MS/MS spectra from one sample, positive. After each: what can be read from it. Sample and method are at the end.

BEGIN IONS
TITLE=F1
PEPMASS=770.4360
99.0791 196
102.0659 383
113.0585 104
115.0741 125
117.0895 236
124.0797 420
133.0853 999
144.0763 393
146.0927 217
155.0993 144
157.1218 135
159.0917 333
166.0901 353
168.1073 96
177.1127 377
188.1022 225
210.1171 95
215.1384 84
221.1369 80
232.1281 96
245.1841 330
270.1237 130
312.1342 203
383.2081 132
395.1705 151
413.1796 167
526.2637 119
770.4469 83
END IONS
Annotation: Ion formula probably C39H60N7O9+. A better scan would help confirm this. Observed at 514 s.

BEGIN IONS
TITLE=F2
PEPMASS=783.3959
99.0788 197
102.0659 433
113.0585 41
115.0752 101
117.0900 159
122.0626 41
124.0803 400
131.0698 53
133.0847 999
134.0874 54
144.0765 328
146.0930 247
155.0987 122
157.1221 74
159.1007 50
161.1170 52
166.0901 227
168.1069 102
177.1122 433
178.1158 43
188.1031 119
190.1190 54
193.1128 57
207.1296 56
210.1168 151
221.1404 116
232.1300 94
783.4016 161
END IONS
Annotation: [M+Na]+ of C41H56N6O8; a weak lead is xentrivalpeptide Q, CC(C)C(NC(=O)Cc1ccccc1)C(=O)NC1C(=O)NC(Cc2ccccc2)C(=O)N2CCCC2C(=O)NC(C(C)C)C(=O)NC(C(C)C)C(=O)OC1C or something close to it. This ion alone may not settle the call. Observed at 515 s.

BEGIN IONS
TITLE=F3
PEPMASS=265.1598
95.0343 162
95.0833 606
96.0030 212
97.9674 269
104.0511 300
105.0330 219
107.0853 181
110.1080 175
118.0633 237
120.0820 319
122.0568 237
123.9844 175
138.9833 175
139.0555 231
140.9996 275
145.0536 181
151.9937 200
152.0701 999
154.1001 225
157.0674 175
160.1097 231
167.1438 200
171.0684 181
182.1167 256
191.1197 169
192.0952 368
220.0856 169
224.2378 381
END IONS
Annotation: Fragments with one fitting formula: 167.1438 C11H19O+. Observed at 519 s.

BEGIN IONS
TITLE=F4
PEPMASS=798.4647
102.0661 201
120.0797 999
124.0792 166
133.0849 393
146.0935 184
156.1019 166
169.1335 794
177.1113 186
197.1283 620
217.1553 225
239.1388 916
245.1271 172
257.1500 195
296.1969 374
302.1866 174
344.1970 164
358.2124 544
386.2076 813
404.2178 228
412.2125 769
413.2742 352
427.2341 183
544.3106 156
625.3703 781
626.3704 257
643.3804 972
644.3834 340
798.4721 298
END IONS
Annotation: Peaks explained: 245.1271 C14H17N2O2+, 197.1283 C10H17N2O2+, 169.1335 C9H17N2O+, 156.1019 C8H14NO2+, 120.0797 C8H10N+, 102.0661 C3H8N3O+. [M+H]+ of C41H63N7O9; a weak lead is Xentrivalpeptide C, CCC(=O)NC(C(=O)NC1C(=O)NC(Cc2ccccc2)C(=O)N2CCCC2C(=O)NC(C(C)C)C(=O)NC(C(C)C)C(=O)NC(C(C)C)C(=O)OC1C)C(C)C or something close to it. Observed at 520 s.
Candidates for C41H63N7O9 [M+H]+, with the chance of each: Xentrivalpeptide C, CCC(=O)NC(C(=O)NC1C(=O)NC(Cc2ccccc2)C(=O)N2CCCC2C(=O)NC(C(C)C)C(=O)NC(C(C)C)C(=O)NC(C(C)C)C(=O)OC1C)C(C)C (26%) | CC(=O)NC(CC(C)C)C(=O)NC1C(=O)NC(Cc2ccccc2)C(=O)N2CCCC2C(=O)NC(C(C)C)C(=O)NC(C(C)C)C(=O)NC(C(C)C)C(=O)OC1C (in silico) (3%) | not listed (71%)

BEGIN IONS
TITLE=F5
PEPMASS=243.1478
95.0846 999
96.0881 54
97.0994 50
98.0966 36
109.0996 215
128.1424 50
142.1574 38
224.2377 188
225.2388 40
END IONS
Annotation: Ion formula probably C15H19N2O+. A better scan would help confirm this. Observed at 520 s.

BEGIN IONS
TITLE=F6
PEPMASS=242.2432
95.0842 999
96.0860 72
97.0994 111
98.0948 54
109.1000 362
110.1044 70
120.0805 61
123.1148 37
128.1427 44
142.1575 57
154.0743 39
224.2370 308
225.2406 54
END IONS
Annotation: Ion C15H32NO+, likely [M+H]+ of C15H31NO; structure open. A better scan would help confirm this. Observed at 521 s.

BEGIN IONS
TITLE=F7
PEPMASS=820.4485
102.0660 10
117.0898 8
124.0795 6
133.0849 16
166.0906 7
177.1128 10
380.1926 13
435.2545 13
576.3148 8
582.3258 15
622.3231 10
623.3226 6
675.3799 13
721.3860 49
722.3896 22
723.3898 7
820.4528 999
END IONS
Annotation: [M+Na]+ of C41H63N7O9; a weak lead is Xentrivalpeptide C, CCC(=O)NC(C(=O)NC1C(=O)NC(Cc2ccccc2)C(=O)N2CCCC2C(=O)NC(C(C)C)C(=O)NC(C(C)C)C(=O)NC(C(C)C)C(=O)OC1C)C(C)C or something close to it. This ion alone may not settle the call. Observed at 522 s.

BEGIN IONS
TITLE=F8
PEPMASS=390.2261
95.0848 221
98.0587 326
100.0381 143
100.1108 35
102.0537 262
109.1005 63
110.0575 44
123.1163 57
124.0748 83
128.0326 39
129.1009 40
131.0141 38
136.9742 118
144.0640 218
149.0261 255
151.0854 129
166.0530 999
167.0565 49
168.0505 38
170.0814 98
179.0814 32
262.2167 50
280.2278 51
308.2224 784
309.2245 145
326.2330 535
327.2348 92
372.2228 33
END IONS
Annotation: Fragments with one fitting formula: 102.0537 C4H8NO2+. Formula candidates: C19H36NO5S+ (score 0.16, explains 92%). Observed at 522 s.

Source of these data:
Sample origin: Photorhabdus or Xenorhabdus
MS platform: impact
Preparation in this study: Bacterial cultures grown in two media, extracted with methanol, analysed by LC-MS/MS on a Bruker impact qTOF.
Sample: method: Bruker impact qTOF LC-MS/MS; extract: methanol; material: bacterial culture extract
Dataset: PhotoXeno Thai screen
